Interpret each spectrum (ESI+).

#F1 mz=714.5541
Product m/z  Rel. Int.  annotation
184.0521  999  C12H8O2+•
185.0541  57
233.2080  49
250.2366  60
262.2379  885  C14H32NO3+
263.2411  182
280.2510  123
325.2635  88
500.4802  136
501.4853  50
516.4736  140
517.4734  63
518.4879  249
519.4924  116
534.4836  125
535.4877  62  C38H63O+ loss of C2H13NO8
696.5452  50
711.4858  51
Result: Probably HexCer 34:2;O3, C40H75NO9, as [M+H]+. Estimated probability 0.74. It comes off at 544 s.

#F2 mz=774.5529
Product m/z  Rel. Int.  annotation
184.0524  56  C12H8O2+•
346.2615  16
612.4965  15  C37H67NNaO4+ loss of C6H10O5
613.4985  9
771.5179  7
772.5074  6
774.5524  999  C43H77NNaO9+ precursor
Result: Probably HexCer 37:4;O3, C43H77NO9, as [M+Na]+. This scan alone may not settle the call. Estimated probability 0.73. It comes off at 561 s.

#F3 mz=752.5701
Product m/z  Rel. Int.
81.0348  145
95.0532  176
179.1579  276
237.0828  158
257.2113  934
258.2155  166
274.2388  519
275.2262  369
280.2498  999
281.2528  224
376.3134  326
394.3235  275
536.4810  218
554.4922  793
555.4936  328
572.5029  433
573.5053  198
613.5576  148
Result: Ion formula probably C43H78NO9+. Another ion of the same compound would help confirm this. It comes off at 559 s.

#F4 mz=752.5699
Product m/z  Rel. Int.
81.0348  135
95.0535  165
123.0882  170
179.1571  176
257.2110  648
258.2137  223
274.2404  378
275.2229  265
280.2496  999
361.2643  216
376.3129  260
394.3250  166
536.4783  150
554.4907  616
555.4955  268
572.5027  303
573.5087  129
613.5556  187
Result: Ion formula probably C43H78NO9+. Another ion of the same compound would help confirm this. It comes off at 563 s.

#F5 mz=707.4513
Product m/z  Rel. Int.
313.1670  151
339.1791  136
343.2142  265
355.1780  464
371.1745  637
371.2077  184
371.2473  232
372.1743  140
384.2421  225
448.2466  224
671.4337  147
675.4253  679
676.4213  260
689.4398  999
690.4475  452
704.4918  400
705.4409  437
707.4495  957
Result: Likely formula C41H64O8 ([M+Na]+, ion C41H64NaO8+). It comes off at 513 s.

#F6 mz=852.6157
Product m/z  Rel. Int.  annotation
85.0663  98
99.0846  48
113.1030  42
127.1214  43
184.0518  366
309.3029  37
425.2918  37
428.3075  46
665.5923  99
667.6046  999  C45H79O3+ loss of C3H8NO6P
668.6057  463
669.6111  160
849.5867  66
849.7200  39
850.5906  53
850.6799  35
850.7258  46
852.6035  41  C48H87NO9P+ precursor
Result: Ion formula probably C48H87NO9P+. Estimated probability 0.52. It comes off at 502 s.

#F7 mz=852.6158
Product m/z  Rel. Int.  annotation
71.0480  56
85.0676  62
141.1375  44
155.1553  40
169.1731  47
184.0515  448
253.2752  63
425.2979  71
428.3051  36
665.5871  109  C45H77O3+ loss of C3H10NO6P
666.5828  45  C44H76NO3+ loss of C4H11O6P
667.6031  999  C45H79O3+ loss of C3H8NO6P
668.6090  497
669.6044  118  C41H81O6+ loss of C7H6NO3P
849.5727  50
849.7266  40
850.5960  55
850.7256  73
Result: Ion formula probably C48H87NO9P+. Estimated probability 0.52. It comes off at 496 s.

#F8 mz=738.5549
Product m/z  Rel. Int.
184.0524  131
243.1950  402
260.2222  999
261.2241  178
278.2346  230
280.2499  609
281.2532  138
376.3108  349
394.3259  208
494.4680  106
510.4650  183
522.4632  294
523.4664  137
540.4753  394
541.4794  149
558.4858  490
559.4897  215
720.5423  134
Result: Neutral losses: H2O to 720.5423. No formula scored well. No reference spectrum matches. It comes off at 547 s.

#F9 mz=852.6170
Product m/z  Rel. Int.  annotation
85.0663  77
99.0847  41
113.1022  59
127.1188  42
155.1544  51
184.0517  360
309.3013  36
428.3100  92
665.5869  89  C45H77O3+ loss of C3H10NO6P
666.5948  48  C41H81NO3P+ loss of C7H6O6
667.6013  999  C45H79O3+ loss of C3H8NO6P
668.6063  460
669.6091  107
849.5862  59
849.7223  51
850.5814  40
850.6676  48
850.7213  40
Result: Ion formula probably C48H87NO9P+. Estimated probability 0.52. It comes off at 505 s.

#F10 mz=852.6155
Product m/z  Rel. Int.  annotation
85.0672  78
99.0852  58
113.1042  47
121.0733  41
127.1214  40
128.1164  49
141.1383  45
155.1571  42
184.0518  400
428.3114  85
665.5858  126
666.5920  90
667.6036  999  C45H79O3+ loss of C3H8NO6P
668.6072  505
669.6078  148
849.5812  45
849.7173  66
850.7341  57
Result: Ion formula probably C48H87NO9P+. Estimated probability 0.52. It comes off at 511 s.

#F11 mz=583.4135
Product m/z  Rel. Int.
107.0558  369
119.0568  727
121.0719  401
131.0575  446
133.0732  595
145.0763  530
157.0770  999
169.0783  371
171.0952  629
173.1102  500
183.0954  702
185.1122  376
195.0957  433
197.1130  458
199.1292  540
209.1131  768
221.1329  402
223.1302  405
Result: By mass alone: 145.0763 C9H9N2+. No formula scored well. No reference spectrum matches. It comes off at 495 s.

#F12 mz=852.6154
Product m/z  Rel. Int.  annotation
71.0484  44  C4H7O+
85.0673  66
141.1396  44
169.1697  35
183.1895  41
184.0519  418
242.0607  35
425.2986  45
428.3080  73
429.3087  39
665.5999  53  C42H82O3P+ loss of C6H5NO6
666.5905  40
667.6024  999  C45H79O3+ loss of C3H8NO6P
668.6047  482
669.6111  117
849.7191  49
850.5845  36
850.7051  43
Result: Ion formula probably C48H87NO9P+. Estimated probability 0.52. It comes off at 492 s.

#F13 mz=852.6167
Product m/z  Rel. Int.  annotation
85.0682  77
113.1027  56
127.1211  46
128.1155  46
184.0514  490
197.2065  52
253.2748  64
425.2953  66
428.3106  117
665.5883  96  C45H77O3+ loss of C3H10NO6P
666.5883  61
667.6044  999  C45H79O3+ loss of C3H8NO6P
668.6058  626
669.6097  183
848.7192  49
849.5977  73
849.7225  63
850.7230  50
Result: Ion formula probably C48H87NO9P+. Estimated probability 0.52. It comes off at 498 s.

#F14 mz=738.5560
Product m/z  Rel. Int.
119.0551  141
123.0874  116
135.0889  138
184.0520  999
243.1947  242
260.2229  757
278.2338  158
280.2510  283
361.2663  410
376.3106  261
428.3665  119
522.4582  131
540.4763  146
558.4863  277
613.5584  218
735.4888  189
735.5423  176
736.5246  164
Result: A weak lead: HexCer 36:4;O3, C42H75NO9, [M+H]+. It comes off at 552 s.

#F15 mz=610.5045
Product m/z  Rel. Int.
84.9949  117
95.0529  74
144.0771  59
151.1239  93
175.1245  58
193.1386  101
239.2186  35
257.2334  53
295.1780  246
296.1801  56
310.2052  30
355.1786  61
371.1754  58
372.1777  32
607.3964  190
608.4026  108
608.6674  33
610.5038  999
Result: By mass alone: 144.0771 C5H10N3O2+. No formula scored well. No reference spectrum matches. It comes off at 539 s.

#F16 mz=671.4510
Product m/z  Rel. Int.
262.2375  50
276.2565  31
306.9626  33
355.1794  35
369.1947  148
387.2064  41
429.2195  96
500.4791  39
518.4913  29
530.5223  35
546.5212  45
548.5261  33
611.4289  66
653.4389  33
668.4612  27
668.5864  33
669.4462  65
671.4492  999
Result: Neutral losses: H2O to 653.4389, C2H4O2 to 611.4289. No formula scored well. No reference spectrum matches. It comes off at 540 s.

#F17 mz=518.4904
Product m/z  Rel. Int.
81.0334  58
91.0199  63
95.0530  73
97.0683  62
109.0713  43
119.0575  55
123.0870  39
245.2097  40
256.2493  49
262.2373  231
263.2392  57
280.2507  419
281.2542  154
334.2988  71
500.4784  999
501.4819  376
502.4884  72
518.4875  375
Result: Neutral losses: H2O to 500.4784. By mass alone: 81.0334 C5H5O+. No formula scored well. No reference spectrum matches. It comes off at 541 s.

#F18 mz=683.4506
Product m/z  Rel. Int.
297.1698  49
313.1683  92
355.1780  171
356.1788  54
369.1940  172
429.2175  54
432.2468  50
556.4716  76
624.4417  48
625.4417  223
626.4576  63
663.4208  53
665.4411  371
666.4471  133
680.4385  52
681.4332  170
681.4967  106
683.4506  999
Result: Ion formula probably C37H59N6O6+. It comes off at 533 s.

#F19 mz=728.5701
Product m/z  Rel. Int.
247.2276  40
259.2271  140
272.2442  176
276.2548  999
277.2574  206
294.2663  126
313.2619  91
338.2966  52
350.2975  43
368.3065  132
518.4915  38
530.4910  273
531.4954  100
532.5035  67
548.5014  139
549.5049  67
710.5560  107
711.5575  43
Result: Ion formula probably C41H78NO9+. This scan alone may not settle the call. It comes off at 555 s.

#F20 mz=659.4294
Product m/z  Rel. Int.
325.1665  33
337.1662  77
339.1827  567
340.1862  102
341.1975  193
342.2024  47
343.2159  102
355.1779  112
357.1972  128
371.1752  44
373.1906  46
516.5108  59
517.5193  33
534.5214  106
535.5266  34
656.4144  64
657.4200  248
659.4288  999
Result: Ion formula probably C40H60NaO6+. This scan alone may not settle the call. It comes off at 494 s.

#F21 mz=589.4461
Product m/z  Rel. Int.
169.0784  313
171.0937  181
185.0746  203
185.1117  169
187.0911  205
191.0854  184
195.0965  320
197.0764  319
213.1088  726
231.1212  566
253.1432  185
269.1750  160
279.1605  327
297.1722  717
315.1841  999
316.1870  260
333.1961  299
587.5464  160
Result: No formula scored well. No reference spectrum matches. It comes off at 517 s.

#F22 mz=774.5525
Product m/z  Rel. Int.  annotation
184.0523  116  C12H8O2+•
185.0553  10
346.2621  17
347.2646  5
594.4912  5
612.4966  14  C37H67NNaO4+ loss of C6H10O5
613.5006  6
771.5051  9
771.5551  8
772.5126  7
772.5516  6
772.6339  5
774.5529  999  C43H77NNaO9+ precursor
Result: Probably HexCer 37:4;O3, C43H77NO9, as [M+Na]+. This scan alone may not settle the call. Estimated probability 0.78. It comes off at 560 s.

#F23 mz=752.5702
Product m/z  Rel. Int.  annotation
81.0350  177
95.0529  137
179.1576  231
245.2105  155  C14H29O3+
257.2114  787  C15H29O3+
258.2146  183
274.2387  481  C15H32NO3+
275.2249  351  C18H29NO+•
280.2498  999
281.2535  225
292.2510  161
376.3129  319  C28H40+•
394.3239  228  C28H42O+•
536.4812  208
554.4915  667  C37H64NO2+ loss of C6H14O7
555.4949  315
572.5025  399  C37H66NO3+ loss of C6H12O6
573.5059  177
Result: Ion formula probably C43H78NO9+. Another ion of the same compound would help confirm this. Estimated probability 0.76. It comes off at 561 s.

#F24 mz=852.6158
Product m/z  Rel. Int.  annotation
85.0659  66
99.0852  54
127.1198  46
184.0512  320
185.0572  50
253.2745  46
425.2971  48
428.3112  118
665.5875  88  C45H77O3+ loss of C3H10NO6P
666.5969  47  C41H81NO3P+ loss of C7H6O6
667.6042  999  C45H79O3+ loss of C3H8NO6P
668.6071  597
669.6072  138
849.5796  62
849.7138  60
850.5507  47
850.5845  59
850.7095  55
Result: Ion formula probably C48H87NO9P+. Estimated probability 0.52. It comes off at 500 s.

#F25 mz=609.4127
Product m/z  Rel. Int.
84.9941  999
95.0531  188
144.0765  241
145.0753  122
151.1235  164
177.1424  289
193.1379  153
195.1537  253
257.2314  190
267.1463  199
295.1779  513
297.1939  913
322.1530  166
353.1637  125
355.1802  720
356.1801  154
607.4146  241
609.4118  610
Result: By mass alone: 151.1235 C9H15N2+, 144.0765 C5H10N3O2+. No formula scored well. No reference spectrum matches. It comes off at 546 s.

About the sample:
Organism: Sarcophyton trocheliophorum
Acquired on: maXis
Run details: material: soft coral crude extract; setting: Short Drop-Off; method: C18 reverse phase, ESI positive, maXis; extract: dichloromethane-methanol (1:1); latitude and longitude as deposited: 7.27 N, 134.53 E
Dataset: Sarcophyton coral samples from Palau
Repository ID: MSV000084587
